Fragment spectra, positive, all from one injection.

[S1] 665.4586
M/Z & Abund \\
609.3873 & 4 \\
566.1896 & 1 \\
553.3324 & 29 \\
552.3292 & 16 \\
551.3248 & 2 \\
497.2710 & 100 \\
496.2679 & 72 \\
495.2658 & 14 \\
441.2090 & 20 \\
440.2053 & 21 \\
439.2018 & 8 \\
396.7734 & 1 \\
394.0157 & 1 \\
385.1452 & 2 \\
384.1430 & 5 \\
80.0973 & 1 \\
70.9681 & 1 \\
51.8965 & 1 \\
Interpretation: Tentative composition C42H64O4P+. The selected precursor is its M+2 isotope peak. Retention 11.1 min.

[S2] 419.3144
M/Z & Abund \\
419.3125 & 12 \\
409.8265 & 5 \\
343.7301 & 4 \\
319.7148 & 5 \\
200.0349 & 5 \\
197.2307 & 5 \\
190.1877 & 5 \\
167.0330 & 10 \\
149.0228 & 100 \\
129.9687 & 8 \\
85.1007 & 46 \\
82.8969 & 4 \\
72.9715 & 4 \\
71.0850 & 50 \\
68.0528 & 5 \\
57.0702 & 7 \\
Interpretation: Ranked ion formulas (unconfirmed): C26H43O4+ (score 0.87, explains 57%). Top candidate: [M+H]+ of C26H42O4. Under C26H43O4+: assigned ions: 167.0330 C8H7O4+, 149.0228 C8H5O3+, 85.1007 C6H13+, 71.0850 C5H11+, 57.0702 C4H9+. Retention 11.5 min.

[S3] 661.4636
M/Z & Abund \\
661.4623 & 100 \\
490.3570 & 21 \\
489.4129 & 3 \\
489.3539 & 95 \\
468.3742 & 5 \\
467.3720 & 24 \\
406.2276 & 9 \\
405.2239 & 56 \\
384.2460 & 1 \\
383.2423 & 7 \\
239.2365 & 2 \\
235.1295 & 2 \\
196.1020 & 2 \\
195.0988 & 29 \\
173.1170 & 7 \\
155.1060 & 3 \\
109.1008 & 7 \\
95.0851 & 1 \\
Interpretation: Tentative composition C37H66NaO8+. Retention 11.7 min.
Annotated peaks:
661.4623 precursor
489.3539 C28H50NaO5+
467.3720 C28H51O5+
405.2239 C21H34NaO6+
383.2423 C21H35O6+
195.0988 C9H16NaO3+
173.1170 C9H17O3+
109.1008 C8H13+

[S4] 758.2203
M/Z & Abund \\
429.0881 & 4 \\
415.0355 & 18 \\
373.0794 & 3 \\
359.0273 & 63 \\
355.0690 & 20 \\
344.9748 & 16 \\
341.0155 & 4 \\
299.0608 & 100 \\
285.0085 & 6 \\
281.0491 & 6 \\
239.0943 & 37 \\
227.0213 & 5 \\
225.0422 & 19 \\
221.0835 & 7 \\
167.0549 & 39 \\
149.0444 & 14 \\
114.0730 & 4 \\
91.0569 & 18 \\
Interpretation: Likely siloxane background ion. (p = 0.95). Retention 11.8 min.

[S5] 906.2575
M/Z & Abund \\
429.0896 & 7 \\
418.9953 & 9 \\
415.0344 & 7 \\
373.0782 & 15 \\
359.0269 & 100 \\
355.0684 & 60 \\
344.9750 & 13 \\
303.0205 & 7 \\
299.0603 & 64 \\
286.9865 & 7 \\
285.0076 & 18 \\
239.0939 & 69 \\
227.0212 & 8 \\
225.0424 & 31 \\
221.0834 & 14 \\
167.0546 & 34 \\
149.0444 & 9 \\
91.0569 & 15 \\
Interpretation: Likely siloxane background ion. (p = 0.95). Retention 12.4 min.

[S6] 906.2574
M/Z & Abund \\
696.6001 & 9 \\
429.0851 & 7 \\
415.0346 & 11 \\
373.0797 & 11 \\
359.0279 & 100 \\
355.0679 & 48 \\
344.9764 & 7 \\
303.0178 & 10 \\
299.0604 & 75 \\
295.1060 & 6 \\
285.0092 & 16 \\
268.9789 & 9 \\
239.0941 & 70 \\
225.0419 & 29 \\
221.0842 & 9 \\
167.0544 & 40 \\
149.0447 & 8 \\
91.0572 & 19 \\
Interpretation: Likely siloxane background ion. (p = 0.95). Retention 12.7 min.

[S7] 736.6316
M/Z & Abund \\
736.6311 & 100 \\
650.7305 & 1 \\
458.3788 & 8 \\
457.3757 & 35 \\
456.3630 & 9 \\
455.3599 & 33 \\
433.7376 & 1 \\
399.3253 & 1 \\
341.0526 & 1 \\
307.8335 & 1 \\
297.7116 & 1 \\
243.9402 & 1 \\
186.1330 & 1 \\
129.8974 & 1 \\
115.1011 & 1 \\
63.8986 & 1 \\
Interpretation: Ranked ion formulas (unconfirmed): C40H87N3O6P+ (score 0.11, explains 48%). Retention 13.1 min.

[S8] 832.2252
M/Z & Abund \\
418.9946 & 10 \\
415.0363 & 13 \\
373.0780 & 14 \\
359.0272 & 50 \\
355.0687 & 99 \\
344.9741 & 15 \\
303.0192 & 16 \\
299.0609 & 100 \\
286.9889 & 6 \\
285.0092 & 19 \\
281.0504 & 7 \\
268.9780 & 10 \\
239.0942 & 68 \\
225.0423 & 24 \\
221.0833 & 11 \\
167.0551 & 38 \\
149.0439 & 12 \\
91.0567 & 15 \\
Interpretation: Likely siloxane background ion. (p = 0.95). Retention 13.6 min.

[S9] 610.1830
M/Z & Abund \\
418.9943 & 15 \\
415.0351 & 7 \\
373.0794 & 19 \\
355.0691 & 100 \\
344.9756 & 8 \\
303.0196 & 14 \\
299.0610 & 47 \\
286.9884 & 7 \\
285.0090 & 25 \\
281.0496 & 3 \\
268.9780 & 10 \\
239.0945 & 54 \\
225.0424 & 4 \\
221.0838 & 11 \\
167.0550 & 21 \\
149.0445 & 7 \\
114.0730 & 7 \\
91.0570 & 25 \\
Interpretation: Likely siloxane background ion. (p = 0.95). Retention 13.7 min.

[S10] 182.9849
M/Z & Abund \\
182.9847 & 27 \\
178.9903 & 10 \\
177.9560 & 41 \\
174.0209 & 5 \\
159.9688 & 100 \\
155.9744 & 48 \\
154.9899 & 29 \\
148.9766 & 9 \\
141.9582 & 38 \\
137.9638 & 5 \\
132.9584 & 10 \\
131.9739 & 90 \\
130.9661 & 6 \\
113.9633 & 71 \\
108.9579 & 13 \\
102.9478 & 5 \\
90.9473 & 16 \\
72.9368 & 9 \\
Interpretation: Likely inorganic or metal-containing ion. (p = 0.80). Retention 13.9 min.

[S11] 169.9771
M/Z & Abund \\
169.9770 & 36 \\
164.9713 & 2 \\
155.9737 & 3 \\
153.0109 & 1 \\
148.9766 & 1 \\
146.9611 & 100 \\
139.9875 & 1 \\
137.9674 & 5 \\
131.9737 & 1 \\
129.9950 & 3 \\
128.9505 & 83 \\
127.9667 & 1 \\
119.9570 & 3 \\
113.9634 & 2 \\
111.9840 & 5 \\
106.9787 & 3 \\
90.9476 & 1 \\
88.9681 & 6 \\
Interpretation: Likely inorganic or metal-containing ion. (p = 0.80). Retention 14.0 min.

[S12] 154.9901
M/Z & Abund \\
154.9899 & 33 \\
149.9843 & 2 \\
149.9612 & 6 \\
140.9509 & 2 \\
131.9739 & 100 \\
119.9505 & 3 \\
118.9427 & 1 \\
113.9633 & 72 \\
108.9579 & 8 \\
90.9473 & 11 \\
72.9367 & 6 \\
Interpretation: Likely inorganic or metal-containing ion. (p = 0.80). Retention 14.0 min.

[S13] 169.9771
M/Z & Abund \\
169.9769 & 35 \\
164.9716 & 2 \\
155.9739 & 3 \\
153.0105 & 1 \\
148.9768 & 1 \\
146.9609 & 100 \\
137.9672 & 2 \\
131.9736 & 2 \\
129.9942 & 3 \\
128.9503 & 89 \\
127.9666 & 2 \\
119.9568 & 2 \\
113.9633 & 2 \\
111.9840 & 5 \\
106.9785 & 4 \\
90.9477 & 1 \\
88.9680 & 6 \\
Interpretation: Likely inorganic or metal-containing ion. (p = 0.80). Retention 14.0 min.

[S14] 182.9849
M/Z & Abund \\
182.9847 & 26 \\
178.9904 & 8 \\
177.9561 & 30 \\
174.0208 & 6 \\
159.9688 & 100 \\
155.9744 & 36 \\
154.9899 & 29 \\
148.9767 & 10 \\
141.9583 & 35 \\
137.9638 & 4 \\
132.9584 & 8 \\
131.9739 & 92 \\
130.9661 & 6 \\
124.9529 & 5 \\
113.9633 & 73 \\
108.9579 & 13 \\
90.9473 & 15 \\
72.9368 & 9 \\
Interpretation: Likely inorganic or metal-containing ion. (p = 0.80). Retention 14.0 min.

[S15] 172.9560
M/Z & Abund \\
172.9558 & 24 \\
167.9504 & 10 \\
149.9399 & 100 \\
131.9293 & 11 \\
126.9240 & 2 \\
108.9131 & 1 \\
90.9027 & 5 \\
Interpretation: Likely inorganic or metal-containing ion. (p = 0.80). Retention 14.0 min.

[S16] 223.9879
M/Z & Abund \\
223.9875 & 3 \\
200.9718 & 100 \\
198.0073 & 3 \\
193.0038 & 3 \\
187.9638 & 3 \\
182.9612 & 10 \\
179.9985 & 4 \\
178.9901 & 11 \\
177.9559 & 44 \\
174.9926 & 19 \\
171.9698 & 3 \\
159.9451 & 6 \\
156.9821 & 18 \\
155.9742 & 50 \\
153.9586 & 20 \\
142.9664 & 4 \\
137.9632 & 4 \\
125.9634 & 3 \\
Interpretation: Likely inorganic or metal-containing ion. (p = 0.80). Retention 14.0 min.

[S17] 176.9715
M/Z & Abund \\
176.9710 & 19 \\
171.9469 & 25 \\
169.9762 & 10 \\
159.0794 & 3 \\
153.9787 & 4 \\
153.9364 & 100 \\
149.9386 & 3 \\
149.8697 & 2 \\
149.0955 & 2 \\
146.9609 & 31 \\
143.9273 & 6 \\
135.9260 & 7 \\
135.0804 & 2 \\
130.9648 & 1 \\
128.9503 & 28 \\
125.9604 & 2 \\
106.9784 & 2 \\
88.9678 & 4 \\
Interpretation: Likely inorganic or metal-containing ion. (p = 0.80). Retention 14.1 min.

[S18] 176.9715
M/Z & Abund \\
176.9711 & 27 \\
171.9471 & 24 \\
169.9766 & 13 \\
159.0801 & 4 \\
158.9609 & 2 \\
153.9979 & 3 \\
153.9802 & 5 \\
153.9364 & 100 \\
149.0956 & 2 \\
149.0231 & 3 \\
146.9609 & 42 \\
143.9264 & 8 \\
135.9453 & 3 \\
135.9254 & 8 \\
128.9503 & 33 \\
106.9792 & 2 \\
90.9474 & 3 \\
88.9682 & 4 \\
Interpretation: Likely inorganic or metal-containing ion. (p = 0.80). Retention 14.1 min.

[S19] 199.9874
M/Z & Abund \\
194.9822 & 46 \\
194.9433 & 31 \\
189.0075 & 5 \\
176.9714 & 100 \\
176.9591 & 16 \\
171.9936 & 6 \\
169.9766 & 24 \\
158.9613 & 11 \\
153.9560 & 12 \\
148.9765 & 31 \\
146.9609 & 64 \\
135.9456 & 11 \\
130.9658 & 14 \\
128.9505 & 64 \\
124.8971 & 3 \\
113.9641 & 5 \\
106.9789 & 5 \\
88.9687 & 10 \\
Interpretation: Likely inorganic or metal-containing ion. (p = 0.80). Retention 14.1 min.

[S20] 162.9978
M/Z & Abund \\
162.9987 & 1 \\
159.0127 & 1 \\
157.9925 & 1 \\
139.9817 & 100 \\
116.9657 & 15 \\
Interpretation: Likely inorganic or metal-containing ion. This scan alone may not settle the call. (p = 0.78). Retention 14.1 min.

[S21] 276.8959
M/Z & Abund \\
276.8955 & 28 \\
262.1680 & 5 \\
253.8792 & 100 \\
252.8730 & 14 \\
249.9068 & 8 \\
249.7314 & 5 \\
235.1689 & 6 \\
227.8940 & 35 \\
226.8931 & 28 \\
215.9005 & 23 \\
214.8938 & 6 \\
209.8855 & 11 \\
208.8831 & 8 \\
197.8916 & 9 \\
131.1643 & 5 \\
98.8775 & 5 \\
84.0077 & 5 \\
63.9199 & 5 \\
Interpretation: Likely inorganic or metal-containing ion. (p = 0.80). Retention 14.1 min.

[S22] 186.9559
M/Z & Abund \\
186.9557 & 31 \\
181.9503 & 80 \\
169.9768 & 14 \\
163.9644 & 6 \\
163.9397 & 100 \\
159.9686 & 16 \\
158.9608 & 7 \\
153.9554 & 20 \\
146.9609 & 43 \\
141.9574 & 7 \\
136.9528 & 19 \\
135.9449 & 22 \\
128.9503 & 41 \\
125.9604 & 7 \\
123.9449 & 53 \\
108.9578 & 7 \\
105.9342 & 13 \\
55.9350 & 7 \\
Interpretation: Likely inorganic or metal-containing ion. (p = 0.80). Retention 14.1 min.

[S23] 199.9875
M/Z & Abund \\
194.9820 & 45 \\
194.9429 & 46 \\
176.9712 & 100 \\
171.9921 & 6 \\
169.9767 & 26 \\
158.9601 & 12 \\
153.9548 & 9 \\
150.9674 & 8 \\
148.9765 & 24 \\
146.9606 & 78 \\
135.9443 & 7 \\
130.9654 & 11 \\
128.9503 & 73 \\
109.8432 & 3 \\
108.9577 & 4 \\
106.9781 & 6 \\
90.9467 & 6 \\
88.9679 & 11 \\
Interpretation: Likely inorganic or metal-containing ion. (p = 0.80). Retention 14.1 min.

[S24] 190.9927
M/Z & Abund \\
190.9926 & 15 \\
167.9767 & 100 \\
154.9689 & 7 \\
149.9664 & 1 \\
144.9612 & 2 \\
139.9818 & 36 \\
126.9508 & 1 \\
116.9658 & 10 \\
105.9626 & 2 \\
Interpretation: Likely inorganic or metal-containing ion. (p = 0.80). Retention 14.1 min.

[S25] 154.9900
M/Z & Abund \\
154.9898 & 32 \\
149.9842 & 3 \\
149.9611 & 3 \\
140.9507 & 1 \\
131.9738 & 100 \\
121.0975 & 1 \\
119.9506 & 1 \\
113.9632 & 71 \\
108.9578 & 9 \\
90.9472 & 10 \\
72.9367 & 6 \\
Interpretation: Likely inorganic or metal-containing ion. (p = 0.80). Retention 14.2 min.

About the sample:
MS platform: LTQ Orbitrap Elite
Study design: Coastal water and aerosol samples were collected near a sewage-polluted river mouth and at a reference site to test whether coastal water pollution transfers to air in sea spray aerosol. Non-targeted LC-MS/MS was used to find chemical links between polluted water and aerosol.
This injection: run type: standard; material: sea spray aerosol on filter
Data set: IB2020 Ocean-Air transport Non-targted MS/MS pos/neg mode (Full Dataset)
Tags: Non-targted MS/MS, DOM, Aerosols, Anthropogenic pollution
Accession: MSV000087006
